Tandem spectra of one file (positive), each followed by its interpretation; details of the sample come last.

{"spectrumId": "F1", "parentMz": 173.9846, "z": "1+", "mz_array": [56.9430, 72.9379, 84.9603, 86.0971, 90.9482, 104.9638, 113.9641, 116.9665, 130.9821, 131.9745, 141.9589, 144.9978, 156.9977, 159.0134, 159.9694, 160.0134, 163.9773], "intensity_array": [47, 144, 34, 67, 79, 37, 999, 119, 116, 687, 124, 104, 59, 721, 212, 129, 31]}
Reads as inorganic or metal-containing ion.

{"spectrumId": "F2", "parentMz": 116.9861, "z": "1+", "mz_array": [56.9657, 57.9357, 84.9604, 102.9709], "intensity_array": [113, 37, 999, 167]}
Reads as inorganic or metal-containing ion.

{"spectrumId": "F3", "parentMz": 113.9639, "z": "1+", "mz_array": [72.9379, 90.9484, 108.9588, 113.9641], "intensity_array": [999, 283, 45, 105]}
Probably not a sample metabolite as such: iron adduct ion, FeC2H4NO+.

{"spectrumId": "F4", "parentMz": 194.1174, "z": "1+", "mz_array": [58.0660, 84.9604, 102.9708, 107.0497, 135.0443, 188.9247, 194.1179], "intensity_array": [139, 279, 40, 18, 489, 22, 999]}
Tentatively (4-carboxyphenyl)methyl-trimethylazanium, C[N+](C)(C)Cc1ccc(C(=O)O)cc1 (C11H16NO2, [M]+).
Candidates for C11H16NO2 [M]+, with the chance of each: (4-carboxyphenyl)methyl-trimethylazanium, C[N+](C)(C)Cc1ccc(C(=O)O)cc1: 0.53; (3-carboxyphenyl)methyl-trimethylazanium, C[N+](C)(C)Cc1cccc(C(=O)O)c1: 0.05; other: 0.42
Peaks: 58.0660 = C3H8N+; 135.0443 = C8H7O2+ (loss of C3H9N); 194.1179 = precursor

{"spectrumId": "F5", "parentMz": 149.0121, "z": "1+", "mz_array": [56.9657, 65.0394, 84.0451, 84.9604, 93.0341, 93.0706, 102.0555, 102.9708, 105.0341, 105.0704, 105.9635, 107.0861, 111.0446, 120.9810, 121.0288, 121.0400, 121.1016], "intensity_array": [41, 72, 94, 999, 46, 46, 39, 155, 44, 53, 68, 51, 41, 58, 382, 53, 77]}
Mass differences fit C2H6O to 102.9708. Low-mass fragments fit 84.0451 C4H6NO+.

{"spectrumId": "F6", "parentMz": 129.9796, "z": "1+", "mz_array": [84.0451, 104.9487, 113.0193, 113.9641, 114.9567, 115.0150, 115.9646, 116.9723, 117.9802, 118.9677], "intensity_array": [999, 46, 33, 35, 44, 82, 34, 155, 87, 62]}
Reads as inorganic or metal-containing ion.

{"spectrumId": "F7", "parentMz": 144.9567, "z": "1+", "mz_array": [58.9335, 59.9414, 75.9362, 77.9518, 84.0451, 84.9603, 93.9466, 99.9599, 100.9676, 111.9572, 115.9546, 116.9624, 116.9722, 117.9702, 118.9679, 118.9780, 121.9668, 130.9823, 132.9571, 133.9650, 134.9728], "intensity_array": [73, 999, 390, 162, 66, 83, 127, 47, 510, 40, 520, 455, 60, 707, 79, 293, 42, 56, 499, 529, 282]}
Reads as inorganic or metal-containing ion.

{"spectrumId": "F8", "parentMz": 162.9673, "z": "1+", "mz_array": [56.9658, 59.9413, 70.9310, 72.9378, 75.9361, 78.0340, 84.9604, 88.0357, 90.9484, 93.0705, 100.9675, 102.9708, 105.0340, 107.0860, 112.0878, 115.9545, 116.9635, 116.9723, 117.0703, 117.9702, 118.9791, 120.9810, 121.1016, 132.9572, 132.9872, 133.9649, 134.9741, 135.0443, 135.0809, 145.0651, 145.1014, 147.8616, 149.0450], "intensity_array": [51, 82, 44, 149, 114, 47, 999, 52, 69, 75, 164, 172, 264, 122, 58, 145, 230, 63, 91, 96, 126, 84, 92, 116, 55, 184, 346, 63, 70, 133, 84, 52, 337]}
Reads as inorganic or metal-containing ion.

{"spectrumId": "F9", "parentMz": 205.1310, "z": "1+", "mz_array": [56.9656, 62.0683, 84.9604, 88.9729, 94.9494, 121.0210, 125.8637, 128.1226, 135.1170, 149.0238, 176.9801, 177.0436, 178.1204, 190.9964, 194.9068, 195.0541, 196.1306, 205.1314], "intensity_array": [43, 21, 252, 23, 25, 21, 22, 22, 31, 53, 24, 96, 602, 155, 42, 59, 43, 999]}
Best ion formula, uncertain: C10H18N2NaO+.
Peaks: 135.1170 = C10H15+ (loss of H3N2NaO); 178.1204 = C9H17NNaO+ (loss of HCN); 205.1314 = precursor

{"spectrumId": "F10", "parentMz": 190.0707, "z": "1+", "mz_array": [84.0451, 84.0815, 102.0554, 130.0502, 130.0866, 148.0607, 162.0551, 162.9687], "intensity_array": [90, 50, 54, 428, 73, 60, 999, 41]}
Composition C7H12NO5+; not identified further.

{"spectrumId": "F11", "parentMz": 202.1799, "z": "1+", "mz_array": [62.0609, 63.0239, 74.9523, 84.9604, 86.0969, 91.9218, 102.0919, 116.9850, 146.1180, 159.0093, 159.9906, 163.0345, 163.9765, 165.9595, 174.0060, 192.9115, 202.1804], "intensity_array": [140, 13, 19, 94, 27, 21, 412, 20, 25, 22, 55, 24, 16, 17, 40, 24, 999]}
Low-mass fragments fit 146.1180 C7H16NO2+, 102.0919 C5H12NO+, 86.0969 C5H12N+.

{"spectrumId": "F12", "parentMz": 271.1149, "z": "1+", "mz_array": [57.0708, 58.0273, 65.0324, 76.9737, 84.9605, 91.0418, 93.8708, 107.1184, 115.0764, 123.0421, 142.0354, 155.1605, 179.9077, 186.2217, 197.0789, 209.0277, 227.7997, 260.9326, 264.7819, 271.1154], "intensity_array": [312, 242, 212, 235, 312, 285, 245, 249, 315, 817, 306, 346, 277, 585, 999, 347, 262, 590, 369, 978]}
Best ion formula, uncertain: C11H20NaO6+. This spectrum alone may not be enough to confirm it.

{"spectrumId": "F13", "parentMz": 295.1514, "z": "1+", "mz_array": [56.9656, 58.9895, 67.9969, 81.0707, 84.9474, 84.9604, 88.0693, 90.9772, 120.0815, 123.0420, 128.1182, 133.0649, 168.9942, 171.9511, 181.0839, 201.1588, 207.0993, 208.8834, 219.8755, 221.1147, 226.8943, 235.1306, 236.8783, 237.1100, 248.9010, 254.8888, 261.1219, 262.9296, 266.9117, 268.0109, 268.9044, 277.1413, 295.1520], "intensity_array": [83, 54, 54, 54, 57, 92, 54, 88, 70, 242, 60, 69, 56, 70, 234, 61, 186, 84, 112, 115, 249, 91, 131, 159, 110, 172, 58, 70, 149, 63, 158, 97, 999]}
Mass differences fit H2O to 277.1413, C2H4O2 to 235.1306. Low-mass fragments fit 128.1182 C6H14N3+.

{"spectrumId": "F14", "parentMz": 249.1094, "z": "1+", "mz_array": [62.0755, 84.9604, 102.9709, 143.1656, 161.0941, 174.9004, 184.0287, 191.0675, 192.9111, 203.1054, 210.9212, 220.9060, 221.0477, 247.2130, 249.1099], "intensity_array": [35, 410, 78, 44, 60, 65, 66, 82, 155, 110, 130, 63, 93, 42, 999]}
Best ion formula, uncertain: C12H18NaO4+. This spectrum alone may not be enough to confirm it.

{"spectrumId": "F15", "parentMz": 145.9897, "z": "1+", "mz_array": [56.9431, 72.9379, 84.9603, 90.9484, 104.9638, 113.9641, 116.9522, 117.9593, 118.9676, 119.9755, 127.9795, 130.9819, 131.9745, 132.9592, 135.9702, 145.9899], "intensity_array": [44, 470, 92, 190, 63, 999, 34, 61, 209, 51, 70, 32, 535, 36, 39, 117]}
Reads as inorganic or metal-containing ion.

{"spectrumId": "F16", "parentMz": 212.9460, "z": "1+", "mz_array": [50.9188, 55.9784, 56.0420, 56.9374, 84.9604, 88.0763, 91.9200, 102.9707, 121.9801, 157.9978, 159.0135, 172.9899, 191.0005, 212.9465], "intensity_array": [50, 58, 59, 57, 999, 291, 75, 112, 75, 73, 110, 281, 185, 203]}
Reads as inorganic or metal-containing ion.

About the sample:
Mass spectrometer: Q Exactive
Preparation in this study: Chemical standards in a 96-well plate, analysed by LC-MS/MS on a Q Exactive, positive mode (p).
Study design: A plate of chemical standards run on a Q Exactive to build reference MS/MS spectra for the GNPS library using the MSMS-Chooser workflow. Each well holds a different standard, so there is no experimental comparison.
Sample: run type: standard; method: Q Exactive, positive mode, LC-MS/MS
Study: MSMS-Chooser - GNPS00006
MassIVE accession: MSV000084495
